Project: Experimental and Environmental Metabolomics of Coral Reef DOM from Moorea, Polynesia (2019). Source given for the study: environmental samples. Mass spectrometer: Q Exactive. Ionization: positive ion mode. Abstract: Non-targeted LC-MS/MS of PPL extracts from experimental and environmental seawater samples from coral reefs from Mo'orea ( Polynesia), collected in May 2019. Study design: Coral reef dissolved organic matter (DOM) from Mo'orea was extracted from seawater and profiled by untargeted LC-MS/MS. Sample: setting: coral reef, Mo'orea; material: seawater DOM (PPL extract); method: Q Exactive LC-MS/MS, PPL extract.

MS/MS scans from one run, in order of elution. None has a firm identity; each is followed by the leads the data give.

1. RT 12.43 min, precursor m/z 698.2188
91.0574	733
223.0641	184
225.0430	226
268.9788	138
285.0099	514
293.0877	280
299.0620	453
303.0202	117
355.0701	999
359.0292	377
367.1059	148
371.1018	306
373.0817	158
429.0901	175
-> Likely siloxane background ion. Confidence 0.95.

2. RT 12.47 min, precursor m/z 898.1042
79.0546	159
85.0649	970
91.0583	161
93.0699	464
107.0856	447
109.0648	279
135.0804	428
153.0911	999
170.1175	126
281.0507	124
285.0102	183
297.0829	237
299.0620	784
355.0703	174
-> Fragments with one fitting formula: 170.1175 C9H16NO2+, 153.0911 C9H13O2+, 135.0804 C9H11O+, 109.0648 C7H9O+, 107.0856 C8H11+, 93.0699 C7H9+, 85.0649 C5H9O+, 79.0546 C6H7+. No confident formula. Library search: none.

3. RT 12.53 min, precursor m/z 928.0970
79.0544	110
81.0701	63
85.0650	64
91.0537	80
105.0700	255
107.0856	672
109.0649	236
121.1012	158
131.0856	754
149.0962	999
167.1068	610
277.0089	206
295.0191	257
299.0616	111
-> Fragments with one fitting formula: 167.1068 C10H15O2+, 149.0962 C10H13O+, 131.0856 C10H11+, 121.1012 C9H13+, 109.0649 C7H9O+, 107.0856 C8H11+, 105.0700 C8H9+, 85.0650 C5H9O+, 81.0701 C6H9+, 79.0544 C6H7+. No confident formula. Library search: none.

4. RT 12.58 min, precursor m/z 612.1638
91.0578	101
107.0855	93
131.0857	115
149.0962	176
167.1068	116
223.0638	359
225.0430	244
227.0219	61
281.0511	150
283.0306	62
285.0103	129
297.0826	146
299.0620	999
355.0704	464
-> Fragments with one fitting formula: 167.1068 C10H15O2+, 149.0962 C10H13O+, 131.0857 C10H11+, 107.0855 C8H11+. No confident formula. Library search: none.

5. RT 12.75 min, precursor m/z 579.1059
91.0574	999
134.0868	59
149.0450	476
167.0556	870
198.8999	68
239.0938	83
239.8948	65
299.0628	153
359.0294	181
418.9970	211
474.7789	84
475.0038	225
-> Likely siloxane background ion. Confidence 0.95.

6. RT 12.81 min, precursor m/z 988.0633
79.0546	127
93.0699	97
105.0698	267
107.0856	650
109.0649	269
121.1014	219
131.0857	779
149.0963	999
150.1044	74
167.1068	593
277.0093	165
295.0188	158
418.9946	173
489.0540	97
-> Fragments with one fitting formula: 167.1068 C10H15O2+, 149.0963 C10H13O+, 131.0857 C10H11+, 121.1014 C9H13+, 109.0649 C7H9O+, 107.0856 C8H11+, 105.0698 C8H9+, 93.0699 C7H9+, 79.0546 C6H7+. No confident formula. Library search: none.

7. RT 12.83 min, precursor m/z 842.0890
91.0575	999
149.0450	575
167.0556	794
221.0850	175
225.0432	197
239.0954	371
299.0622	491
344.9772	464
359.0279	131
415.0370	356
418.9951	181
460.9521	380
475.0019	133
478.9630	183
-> Likely siloxane background ion. Confidence 0.95.

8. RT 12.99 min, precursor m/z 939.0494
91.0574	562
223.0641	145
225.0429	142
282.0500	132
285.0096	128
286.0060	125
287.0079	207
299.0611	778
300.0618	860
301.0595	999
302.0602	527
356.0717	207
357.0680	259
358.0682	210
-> No confident formula. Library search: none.

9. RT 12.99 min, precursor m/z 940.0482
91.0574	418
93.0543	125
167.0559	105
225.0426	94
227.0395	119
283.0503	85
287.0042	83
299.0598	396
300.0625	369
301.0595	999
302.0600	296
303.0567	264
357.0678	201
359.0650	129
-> Fragments with one fitting formula: 93.0543 C3H9O3+. No confident formula. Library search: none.

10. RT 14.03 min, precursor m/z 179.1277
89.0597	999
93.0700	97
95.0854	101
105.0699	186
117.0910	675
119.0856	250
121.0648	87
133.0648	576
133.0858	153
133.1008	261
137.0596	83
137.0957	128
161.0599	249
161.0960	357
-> Tentatively 2-[2-(2-Ethoxyethoxy)ethoxy]ethanol, CCOCCOCCOCCO or a related isomer (C8H18O4, [M+H]+).
